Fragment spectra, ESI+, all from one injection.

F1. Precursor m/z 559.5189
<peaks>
[57.070, 66] C4H9+
[71.086, 55] C5H11+
[81.070, 59] C6H9+
[89.060, 58]
[95.086, 37] C7H11+
[99.044, 34] C5H7O2+
[109.101, 35] C8H13+
[133.086, 39]
[291.078, 56]
[347.140, 96]
[403.204, 178]
[459.267, 112]
[515.328, 109]
[559.518, 1000] C34H68N2NaO2+ (precursor)
</peaks>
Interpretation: Tentative composition C34H68N2NaO2+. This ion alone may not settle the call. Retention time: 333 s.

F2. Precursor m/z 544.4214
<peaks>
[57.070, 328] C4H9+
[71.086, 336] C5H11+
[81.070, 355] C6H9+
[85.101, 249] C6H13+
[95.086, 429] C7H11+
[99.044, 812] C5H7O2+
[109.101, 229] C8H13+
[123.080, 223] C8H11O+
[165.091, 464] C10H13O2+
[179.107, 331] C11H15O2+
[183.101, 343] C10H15O3+
[207.102, 1000] C12H15O3+
[225.113, 395] C12H17O4+
[267.268, 276] C18H35O+
</peaks>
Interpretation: C30H58NO7+; most likely C30H54O7 as [M+NH4]+. No structure assigned. Retention time: 340 s.

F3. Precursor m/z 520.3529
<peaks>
[57.070, 258] C4H9+
[59.050, 374] C3H7O+
[87.044, 172]
[89.060, 198]
[251.047, 428] C12H12O4P+
[307.108, 649] C16H20O4P+
[361.192, 207] C21H30O3P+
[362.197, 533]
[363.171, 1000] C20H28O4P+
[364.175, 245]
[418.260, 396]
[419.232, 366]
[474.320, 195]
[475.295, 195] C28H44O4P+
</peaks>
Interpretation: [M+NH4]+ of C30H47O4P; best candidate, uncertain: bis(2,4-ditert-butylphenyl) ethyl phosphate, CCOP(=O)(Oc1ccc(C(C)(C)C)cc1C(C)(C)C)Oc1ccc(C(C)(C)C)cc1C(C)(C)C. This scan alone may not settle the call. Retention time: 340 s.
Candidates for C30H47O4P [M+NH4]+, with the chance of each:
  bis(2,4-ditert-butylphenyl) ethyl phosphate, CCOP(=O)(Oc1ccc(C(C)(C)C)cc1C(C)(C)C)Oc1ccc(C(C)(C)C)cc1C(C)(C)C (53%)
  none of these (47%)

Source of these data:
Species: Homo sapiens
Mass spectrometer: Q Exactive
Extract: ethanol-water (9:1)
Time: day 6
Material: feces
Method: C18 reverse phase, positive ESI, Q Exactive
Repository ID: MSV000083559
